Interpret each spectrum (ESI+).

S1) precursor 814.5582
strong (>30%): 814.557 [C44H81NO10P+ precursor]
medium (5-30%): 184.073 [C5H15NO4P+] 796.547 [C44H79NO9P+ (loss of H2O)]
weak (<5%): 413.266 579.261 635.324 652.351 778.537 [C44H77NO8P+ (loss of 2 H2O)] 811.935 811.977
Interpretation: Ion formula probably C44H81NO10P+. Class: Glycerophospholipids. Estimated probability 0.83. Retention 228 s.

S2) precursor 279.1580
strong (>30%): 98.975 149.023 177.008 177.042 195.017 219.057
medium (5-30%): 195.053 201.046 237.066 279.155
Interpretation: Composition C16H23O4+; not identified further. Possibly formed in the source. Much of the strong signal is not assigned to this ion. Retention 229 s.

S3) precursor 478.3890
strong (>30%): 88.113 [C5H14N+] 478.389 [C29H52NO4+ precursor]
medium (5-30%): 149.024 [C8H5O3+] 391.285 [C24H39O4+ (loss of C5H13N)] 436.342 [C26H46NO4+ (loss of C3H6)]
weak (<5%): 88.077 [C4H10NO+]
Interpretation: Ion formula probably C29H52NO4+. Estimated probability 0.83. Retention 230 s.

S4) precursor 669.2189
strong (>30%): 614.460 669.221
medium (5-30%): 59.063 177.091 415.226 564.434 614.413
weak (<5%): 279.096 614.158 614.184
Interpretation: Reads as siloxane background ion. A better scan would help confirm this. Estimated probability 0.93. Retention 236 s.

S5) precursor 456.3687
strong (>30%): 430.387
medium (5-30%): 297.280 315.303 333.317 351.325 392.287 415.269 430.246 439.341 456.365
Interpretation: Composition C26H50NO5+; not identified further. A better scan would help confirm this. Much of the strong signal is not assigned to this ion. Retention 242 s.

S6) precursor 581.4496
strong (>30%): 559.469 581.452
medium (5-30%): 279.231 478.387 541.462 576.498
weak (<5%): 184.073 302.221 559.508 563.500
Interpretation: Ion formula probably C36H62NaO4+. Another ion of the same compound would help confirm this. Retention 243 s.

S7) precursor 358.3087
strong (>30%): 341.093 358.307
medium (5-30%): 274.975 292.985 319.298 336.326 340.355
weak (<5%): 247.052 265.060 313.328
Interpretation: Ion formula probably C22H41NNaO+. Another ion of the same compound would help confirm this. Retention 246 s.

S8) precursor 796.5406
strong (>30%): 761.484 778.537 [C42H78NNaO8P+ (loss of H2O)] 796.546 [C42H80NNaO9P+ precursor]
medium (5-30%): 184.073 219.175 [C15H23O+] 744.460
weak (<5%): 613.483 688.393 737.463 761.585
Interpretation: Tentatively the lipid PC 34:2;O (C42H80NO9P, [M+Na]+). Another ion of the same compound would help confirm this. Estimated probability 0.55. Retention 249 s.

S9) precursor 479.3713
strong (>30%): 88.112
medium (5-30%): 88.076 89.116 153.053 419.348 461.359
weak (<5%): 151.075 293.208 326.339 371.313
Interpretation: Ion formula probably C29H51O5+. The call may need more than this one scan. Retention 254 s.

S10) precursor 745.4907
strong (>30%): 219.174 [C15H23O+] 745.488 [C44H65N4O6+ precursor]
medium (5-30%): 728.461 [C44H62N3O6+ (loss of NH3)]
weak (<5%): 163.111 672.399
Interpretation: Tentatively CC(C)(C)c1cc(Cn2c(=O)n(Cc3cc(C(C)(C)C)c(O)c(C(C)(C)C)c3)c(=O)n(Cc3cc(C(C)(C)C)c(O)c(C(C)(C)C)c3)c2=O)ccc1O (C44H61N3O6, [M+NH4]+). Class: Benzene and substituted derivatives. Estimated probability 0.67. Retention 256 s.
Possible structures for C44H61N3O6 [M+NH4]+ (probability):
CC(C)(C)c1cc(Cn2c(=O)n(Cc3cc(C(C)(C)C)c(O)c(C(C)(C)C)c3)c(=O)n(Cc3cc(C(C)(C)C)c(O)c(C(C)(C)C)c3)c2=O)ccc1O 67%
something else 33%

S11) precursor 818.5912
strong (>30%): 818.588 [C44H85NO10P+ precursor]
medium (5-30%): 184.073 [C5H15NO4P+] 647.511 800.577 [C44H83NO9P+ (loss of H2O)]
weak (<5%): 678.471 718.502 759.455 815.958
Interpretation: Ion C44H85NO10P+, likely [M+H]+ of C44H84NO10P; structure open. Class: Glycerophospholipids. Estimated probability 0.78. Retention 262 s.

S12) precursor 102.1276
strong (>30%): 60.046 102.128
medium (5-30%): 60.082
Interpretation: Ion formula probably C6H16N+. Retention 263 s.

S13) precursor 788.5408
strong (>30%): 788.543 [C42H79NO10P+ precursor]
medium (5-30%): 184.073 [C5H15NO4P+] 758.566
weak (<5%): 313.236 [C18H33O4+] 513.342 758.473 770.535 [C42H77NO9P+ (loss of H2O)]
Interpretation: Ion C42H79NO10P+, likely [M+H]+ of C42H78NO10P; structure open. Class: Glycerophospholipids. Estimated probability 0.70. Retention 265 s.

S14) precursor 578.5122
strong (>30%): 543.475 [C36H63O3+ (loss of H2O + NH3)] 561.484 [C36H65O4+ (loss of NH3)] 578.507
medium (5-30%): 525.464 [C36H61O2+ (loss of 2 H2O + NH3)]
weak (<5%): 245.226 263.236 279.234 [C18H31O2+] 293.247 307.262 391.351
Interpretation: Ion C36H68NO4+, likely [M+NH4]+ of C36H64O4; structure open. Class: Fatty Acyls. Estimated probability 0.86. Retention 267 s.
Possible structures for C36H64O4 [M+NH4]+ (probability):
CCCCCCC1C=CC(CCCCCCCC(=O)O)C(C=CCCCCCCCC(=O)O)C1CCCCCC 30%
CCCCCC=CCC1C(CCCCCC)C=CC(CCCCCCCC(=O)O)C1CCCCCCCC(=O)O 13%
CCCCCC1C=CC(CCCCCCCCC(=O)O)C(C=CCCCCCCCCC(=O)O)C1CCCCC 9%
something else 48%

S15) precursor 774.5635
strong (>30%): 756.552 [C42H79NO8P+ (loss of H2O)] 774.561 [C42H81NO9P+ precursor]
medium (5-30%): 184.073 [C5H15NO4P+]
Interpretation: Likely the lipid PC 34:2;O (C42H80NO9P, [M+H]+). Estimated probability 0.75. Retention 267 s.

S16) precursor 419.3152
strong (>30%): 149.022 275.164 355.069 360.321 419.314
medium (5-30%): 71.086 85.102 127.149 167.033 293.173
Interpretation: Ion formula probably C26H43O4+. The call may need more than this one scan. Retention 269 s.

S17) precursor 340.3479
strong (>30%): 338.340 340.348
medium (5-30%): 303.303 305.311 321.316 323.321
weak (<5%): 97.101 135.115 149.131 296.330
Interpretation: Mass differences fit NH3 to 323.321, H2O + NH3 to 305.311. No confident formula. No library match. Retention 271 s.

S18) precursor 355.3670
strong (>30%): 338.342 [C22H44NO+ (loss of NH3)]
medium (5-30%): 303.305 321.316
weak (<5%): 69.072 83.087 97.102 121.101 135.117 [C10H15+] 149.133 344.351
Interpretation: Ion formula probably C22H47N2O+. Estimated probability 0.81. Retention 271 s.

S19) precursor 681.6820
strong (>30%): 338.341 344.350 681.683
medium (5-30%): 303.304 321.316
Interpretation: Formula candidates: C43H89N2O3+, score 0.51. If right, neutral C43H88N2O3, [M+H]+. Assuming C43H89N2O3+: main product ions: 344.350 C21H46NO2+, 338.341 C22H44NO+, 321.316 C22H41O+, 303.304 C22H39+. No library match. Retention 271 s.

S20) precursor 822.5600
strong (>30%): 772.547 [C42H79NO9P+ (loss of C4H2)] 804.553 [C46H79NO8P+ (loss of H2O)] 822.563 [C46H81NO9P+ precursor]
medium (5-30%): 184.073 [C5H15NO4P+] 787.508
weak (<5%): 350.171 569.340 763.490
Interpretation: Likely the lipid PC 38:6;O (C46H80NO9P, [M+H]+). Estimated probability 0.84. Retention 272 s.

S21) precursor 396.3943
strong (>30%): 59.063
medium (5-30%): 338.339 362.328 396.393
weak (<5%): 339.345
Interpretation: Ion formula probably C24H50N3O+. Another ion of the same compound would help confirm this. Much of the strong signal is not assigned to this ion. Retention 274 s.

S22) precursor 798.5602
strong (>30%): 184.073 [C5H15NO4P+] 780.552 [C44H79NO8P+ (loss of H2O)] 798.561 [C44H81NO9P+ precursor]
medium (5-30%): 391.283 [C24H39O4+] 436.310 [C26H45O3P+•] 773.548 773.642
Interpretation: Ion C44H81NO9P+, likely [M+H]+ of C44H80NO9P; structure open. Class: Glycerophospholipids. Estimated probability 0.89. Retention 275 s.

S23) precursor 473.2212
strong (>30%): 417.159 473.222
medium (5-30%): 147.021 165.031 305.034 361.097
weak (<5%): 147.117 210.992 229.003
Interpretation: Mass differences fit C4H8 to 417.159. Formula candidates: C23H39O6P2+, score 0.26. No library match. Retention 279 s.

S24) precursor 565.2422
strong (>30%): 509.184 [C25H35O7P2+ (loss of C4H8)] 565.246 [C29H43O7P2+ precursor]
medium (5-30%): 223.051 279.113 335.175 453.121 [C21H27O7P2+]
weak (<5%): 215.143 [C15H19O+] 241.062 [C11H14O4P+] 271.204 [C19H27O+] 397.060 [C17H19O7P2+]
Interpretation: Ion formula probably C29H43O7P2+. Estimated probability 0.58. Retention 286 s.

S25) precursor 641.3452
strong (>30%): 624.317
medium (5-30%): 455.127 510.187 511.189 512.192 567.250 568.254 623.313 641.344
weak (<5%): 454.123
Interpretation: Mass differences fit NH3 to 624.317. Formula candidates: C35H49N2O9+, score 0.15; C39H46N4NaO3+, score 0.10. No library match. Retention 286 s.

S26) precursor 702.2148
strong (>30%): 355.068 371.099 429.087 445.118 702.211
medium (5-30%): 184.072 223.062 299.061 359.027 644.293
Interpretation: Reads as siloxane background ion. Estimated probability 0.95. Retention 290 s.

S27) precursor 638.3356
strong (>30%): 509.185 [C25H35O7P2+] 621.308 [C33H51O7P2+ (loss of NH3)]
medium (5-30%): 279.115 [C15H20O3P+] 335.178 453.123 [C21H27O7P2+] 565.248 [C29H43O7P2+ (loss of C4H11N)] 638.336 [C33H54NO7P2+ precursor]
weak (<5%): 223.052 [C11H12O3P+] 271.206 [C19H27O+]
Interpretation: Ion formula probably C33H54NO7P2+. Estimated probability 0.59. Retention 292 s.
Possible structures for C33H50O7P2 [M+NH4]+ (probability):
CC(C)(C)c1ccc(OP2OCC3(CO2)COP(=O)(Oc2ccc(C(C)(C)C)cc2C(C)(C)C)OC3)c(C(C)(C)C)c1 39%
something else 61%

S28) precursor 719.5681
strong (>30%): 184.073 [C5H15NO4P+] 719.567 [C39H80N2O7P+ precursor]
medium (5-30%): 453.123 465.345 [C23H50N2O5P+] 509.186 565.247 621.309 701.556 [C39H78N2O6P+ (loss of H2O)]
weak (<5%): 223.053 [C11H12O3P+] 279.115
Interpretation: Tentatively the lipid SM 34:1;O3 (C39H79N2O7P, [M+H]+). Estimated probability 0.68. Retention 293 s.

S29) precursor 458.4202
strong (>30%): 458.418 [C27H56NO4+ precursor]
medium (5-30%): 174.148 [C9H20NO2+] 325.309 [C21H41O2+]
weak (<5%): 149.022 156.137 391.281 419.314 436.341 440.411 [C27H54NO3+ (loss of H2O)] 441.392 [C27H53O4+ (loss of NH3)]
Interpretation: Ion C27H56NO4+, likely [M+H]+ of C27H55NO4; structure open. Class: Fatty Acyls. Estimated probability 0.72. Retention 302 s.

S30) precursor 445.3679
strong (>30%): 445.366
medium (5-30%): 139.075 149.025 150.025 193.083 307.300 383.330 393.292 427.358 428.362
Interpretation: Ion formula probably C29H49O3+. Retention 306 s.

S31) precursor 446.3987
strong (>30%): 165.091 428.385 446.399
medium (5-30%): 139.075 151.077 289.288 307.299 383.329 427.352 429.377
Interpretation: Ion formula probably C29H52NO2+. A better scan would help confirm this. Retention 307 s.

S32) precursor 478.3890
strong (>30%): 88.113 [C5H14N+] 478.388 [C29H52NO4+ precursor]
medium (5-30%): 88.076 [C4H10NO+] 428.387 445.367 446.372 446.403
weak (<5%): 165.090 [C10H13O2+] 418.159 433.332
Interpretation: Ion formula probably C29H52NO4+. A better scan would help confirm this. Estimated probability 0.78. Retention 307 s.

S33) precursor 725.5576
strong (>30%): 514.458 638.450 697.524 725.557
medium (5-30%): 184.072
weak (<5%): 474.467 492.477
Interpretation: Ion formula probably C41H78N2O6P+. A better scan would help confirm this. Retention 308 s.

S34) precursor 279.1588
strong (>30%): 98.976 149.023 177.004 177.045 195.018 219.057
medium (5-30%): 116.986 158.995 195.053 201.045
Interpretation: Ion C16H23O4+, likely [M+H]+ of C16H22O4; structure open. Much of the strong signal is not assigned to this ion. Retention 309 s.

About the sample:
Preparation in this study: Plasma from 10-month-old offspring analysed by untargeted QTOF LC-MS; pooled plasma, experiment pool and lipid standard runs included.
Run type: pooled QC
Study: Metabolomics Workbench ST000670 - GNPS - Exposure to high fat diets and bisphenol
